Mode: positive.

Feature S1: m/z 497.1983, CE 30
(136.076; 4)[C8H10NO+] (240.096; 4)[C8H15N3NaO4+] (317.086; 2)[C12H14N4NaO5+ (loss of C6H16N2O4)] (323.133; 15)[C12H20N4NaO5+ (loss of C6H10N2O4)] (335.096; 4) (351.128; 9)[C13H20N4NaO6+ (loss of C5H10N2O3)] (369.140; 9)[C13H22N4NaO7+ (loss of C5H8N2O2)] (394.170; 6)[C15H25N5NaO6+ (loss of C3H5NO3)] (405.139; 1) (426.161; 1)[C15H25N5NaO8+ (loss of C3H5NO)] (440.176; 9)[C16H27N5NaO8+ (loss of C2H3NO)] (462.160; 3) (479.192; 1) (497.200; 100)[C18H30N6NaO9+ precursor]
Annotation: Likely formula C18H30N6O9 ([M+Na]+, ion C18H30N6NaO9+). RT = 9.1 min

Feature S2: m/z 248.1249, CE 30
(74.060; 8)[C3H8NO+ (loss of C6H10N2O4)] (83.061; 26)[C4H7N2+ (loss of C5H11NO5)] (84.045; 33)[C4H6NO+ (loss of C5H12N2O4)] (101.071; 12)[C4H9N2O+ (loss of C5H9NO4)] (102.055; 10)[C4H8NO2+ (loss of C5H10N2O3)] (120.066; 64)[C4H10NO3+ (loss of C5H8N2O2)] (129.066; 8)[C5H9N2O2+ (loss of C4H9NO3)] (140.071; 9)[C7H10NO2+ (loss of C2H8N2O3)] (185.093; 9)[C8H13N2O3+ (loss of CH5NO2)] (212.103; 14)[C9H14N3O3+ (loss of 2 H2O)] (213.088; 22)[C9H13N2O4+ (loss of H2O + NH3)] (230.114; 100)[C9H16N3O4+ (loss of H2O)] (231.098; 55)[C9H15N2O5+ (loss of NH3)] (248.124; 7)[C9H18N3O5+ precursor]
Annotation: Tentatively Glutaminyl-threonine, CC(O)C(NC(=O)C(N)CCC(N)=O)C(=O)O or a related isomer (C9H17N3O5, [M+H]+). Likely class: Carboxylic acids and derivatives. RT = 9.2 min.
Candidates for C9H17N3O5 [M+H]+, with the chance of each: Glutaminyl-threonine, CC(O)C(NC(=O)C(N)CCC(N)=O)C(=O)O: 59%; other: 41%

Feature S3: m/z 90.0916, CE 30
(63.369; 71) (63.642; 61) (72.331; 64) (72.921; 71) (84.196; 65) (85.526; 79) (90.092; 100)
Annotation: Ion formula C4H12NO+; adduct and structure open. This scan alone may not settle the call. Much of the strong signal is not assigned to this ion. RT = 9.2 min

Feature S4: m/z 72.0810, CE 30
(55.055; 14)[C4H7+ (loss of NH3)] (57.058; 4) (72.081; 100)[C4H10N+ precursor]
Annotation: Ion formula C4H10N+; adduct and structure open. RT = 9.2 min

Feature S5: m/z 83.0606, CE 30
(55.055; 1) (56.050; 2)[C3H6N+ (loss of HCN)] (83.061; 100)[C4H7N2+ precursor]
Annotation: Likely formula C4H6N2 ([M+H]+, ion C4H7N2+). RT = 9.2 min.
Candidates for C4H6N2 [M+H]+, with the chance of each: Fomepizole, Cc1cn[nH]c1: 19%; 4-methylimidazole, Cc1cnc[nH]1: 5%; N-methylpyrazole, Cn1cccn1: 4%; 5-methyl-1H-pyrazole, Cc1ccn[nH]1: 3%; 1-Methylimidazole, Cn1ccnc1: 3%; other: 66%

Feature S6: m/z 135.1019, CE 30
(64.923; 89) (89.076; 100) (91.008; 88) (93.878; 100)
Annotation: Tentative composition C6H15O3+. Much of the strong signal is not assigned to this ion. RT = 9.2 min

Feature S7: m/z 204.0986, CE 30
(76.039; 40)[C2H6NO2+ (loss of C5H8N2O2)] (83.061; 28)[C4H7N2+ (loss of C3H7NO4)] (84.045; 96)[C4H6NO+ (loss of C3H8N2O3)] (101.071; 9)[C4H9N2O+ (loss of C3H5NO3)] (141.066; 5)[C6H9N2O2+ (loss of CH5NO2)] (142.050; 4) (159.077; 2) (169.061; 4)[C7H9N2O3+ (loss of H2O + NH3)] (170.046; 2) (186.088; 100)[C7H12N3O3+ (loss of H2O)] (187.072; 81)[C7H11N2O4+ (loss of NH3)] (204.100; 3)[C7H14N3O4+ precursor]
Annotation: Tentatively NC(=O)CCC(N)C(=O)NCC(=O)O or a related isomer (C7H13N3O4, [M+H]+). Likely class: Carboxylic acids and derivatives. RT = 9.2 min.
Candidates for C7H13N3O4 [M+H]+, with the chance of each: NC(=O)CCC(N)C(=O)NCC(=O)O: 64%; other: 36%

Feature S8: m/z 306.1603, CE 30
(60.056; 14) (70.065; 35)[C4H8N+] (74.060; 18)[C3H8NO+] (112.087; 8)[C5H10N3+ (loss of C6H14N2O3S)] (131.082; 7)[C5H11N2O2+ (loss of C6H13N3OS)] (148.061; 16) (159.077; 13)[C6H11N2O3+ (loss of C5H13N3S)] (175.119; 28)[C6H15N4O2+ (loss of C5H9NOS)] (189.087; 13) (205.083; 12) (217.083; 10) (247.112; 8)[C10H19N2O3S+ (loss of CH5N3)] (289.133; 20)[C11H21N4O3S+ (loss of NH3)] (306.161; 100)[C11H24N5O3S+ precursor]
Annotation: Tentative composition C11H24N5O3S+. RT = 9.2 min.
Candidates for C11H23N5O3S [M+H]+, with the chance of each: Arginylmethionine, CSCCC(NC(=O)C(N)CCCNC(=N)N)C(=O)O: 35%; methionylarginine, CSCCC(N)C(=O)NC(CCCNC(=N)N)C(=O)O: 10%; CSCCC(N)C(=O)OC(=O)C(N)CCCN=C(N)N: 4%; other: 51%

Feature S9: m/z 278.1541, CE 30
(84.081; 100)[C5H10N+ (loss of C6H14N2O3S)] (101.108; 7)[C5H13N2+ (loss of C6H11NO3S)] (104.053; 2) (129.103; 23)[C6H13N2O+ (loss of C5H11NO2S)] (130.087; 3) (147.113; 10)[C6H15N2O2+ (loss of C5H9NOS)] (261.128; 11)[C11H21N2O3S+ (loss of NH3)] (278.154; 30)[C11H24N3O3S+ precursor]
Annotation: Tentatively Lys-Met, CSCCC(NC(=O)C(N)CCCCN)C(=O)O or a related isomer (C11H23N3O3S, [M+H]+). Likely class: Carboxylic acids and derivatives. RT = 9.2 min.
Candidates for C11H23N3O3S [M+H]+, with the chance of each: Lys-Met, CSCCC(NC(=O)C(N)CCCCN)C(=O)O: 54%; methionyllysine, CSCCC(N)C(=O)NC(CCCCN)C(=O)O: 5%; other: 41%

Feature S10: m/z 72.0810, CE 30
(55.055; 13)[C4H7+ (loss of NH3)] (57.058; 4) (72.081; 100)[C4H10N+ precursor]
Annotation: Ion formula C4H10N+; adduct and structure open. Possibly formed in the source. RT = 9.2 min

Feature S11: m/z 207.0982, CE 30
(56.050; 3) (60.045; 86)[C2H6NO+ (loss of C5H9NO4)] (74.060; 19)[C3H8NO+ (loss of C4H7NO4)] (84.081; 3) (102.055; 15)[C4H8NO2+ (loss of C3H7NO3)] (106.050; 3) (116.071; 6)[C5H10NO2+ (loss of C2H5NO3)] (120.066; 100)[C4H10NO3+ (loss of C3H5NO2)] (130.050; 21)[C5H8NO3+ (loss of C2H7NO2)] (143.082; 3) (160.061; 3) (161.093; 3) (189.087; 42)[C7H13N2O4+ (loss of H2O)] (207.098; 13)[C7H15N2O5+ precursor]
Annotation: Likely Serinylthreonine, CC(O)C(NC(=O)C(N)CO)C(=O)O or a close isomer (C7H14N2O5, [M+H]+). Likely class: Carboxylic acids and derivatives. RT = 9.2 min.
Candidates for C7H14N2O5 [M+H]+, with the chance of each: Serinylthreonine, CC(O)C(NC(=O)C(N)CO)C(=O)O: 71%; other: 29%

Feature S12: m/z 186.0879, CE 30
(83.061; 100)[C4H7N2+ (loss of C3H5NO3)] (140.082; 5)[C6H10N3O+ (loss of CH2O2)] (186.088; 94)[C7H12N3O3+ precursor]
Annotation: Likely formula C7H11N3O3 ([M+H]+, ion C7H12N3O3+). RT = 9.3 min

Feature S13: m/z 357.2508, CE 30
(70.065; 6)[C4H8N+] (72.081; 11)[C4H10N+] (84.081; 10)[C5H10N+] (124.076; 4)[C7H10NO+] (129.103; 2)[C6H13N2O+] (142.087; 8)[C7H12NO2+] (152.071; 3)[C8H10NO2+] (156.077; 2)[C6H10N3O2+] (170.081; 2)[C8H12NO3+ (loss of C9H21N3O)] (229.155; 11)[C11H21N2O3+ (loss of C6H12N2O)] (242.151; 2)[C11H20N3O3+ (loss of C6H13NO)] (256.092; 1) (298.176; 2) (357.251; 100)[C17H33N4O4+ precursor]
Annotation: Likely formula C17H32N4O4 ([M+H]+, ion C17H33N4O4+). This spectrum alone may not be enough to confirm it. RT = 9.3 min

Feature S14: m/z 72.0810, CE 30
(55.055; 13)[C4H7+ (loss of NH3)] (57.058; 4) (72.081; 100)[C4H10N+ precursor]
Annotation: Ion formula C4H10N+; adduct and structure open. Possibly formed in the source. RT = 9.3 min

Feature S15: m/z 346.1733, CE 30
(83.061; 22)[C4H7N2+] (84.045; 60)[C4H6NO+] (101.071; 15)[C4H9N2O+] (128.082; 27)[C5H10N3O+] (129.066; 57)[C5H9N2O2+] (201.088; 42)[C8H13N2O4+ (loss of C5H11N3O2)] (211.120; 27)[C9H15N4O2+ (loss of C4H9NO4)] (212.104; 25)[C9H14N3O3+ (loss of C4H10N2O3)] (239.114; 26)[C10H15N4O3+ (loss of C3H9NO3)] (240.099; 100)[C10H14N3O4+ (loss of C3H10N2O2)] (311.135; 16)[C13H19N4O5+ (loss of H2O + NH3)] (312.120; 21) (328.163; 87)[C13H22N5O5+ (loss of H2O)] (329.146; 18)[C13H21N4O6+ (loss of NH3)]
Annotation: Tentatively Gln-Gln-Ala, CC(NC(=O)C(CCC(N)=O)NC(=O)C(N)CCC(N)=O)C(=O)O or a related isomer (C13H23N5O6, [M+H]+). Likely class: Polypeptides. RT = 9.3 min.
Candidates for C13H23N5O6 [M+H]+, with the chance of each: Gln-Gln-Ala, CC(NC(=O)C(CCC(N)=O)NC(=O)C(N)CCC(N)=O)C(=O)O: 35%; other: 65%

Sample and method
Sample origin: Homo sapiens
Instrument: Thermo Q Exactive Plus Orbitrap
Sample metadata: time: time point 8; material: jejunum lumen supernatant; method: HILIC, positive mode; factor: Time point 8
Study: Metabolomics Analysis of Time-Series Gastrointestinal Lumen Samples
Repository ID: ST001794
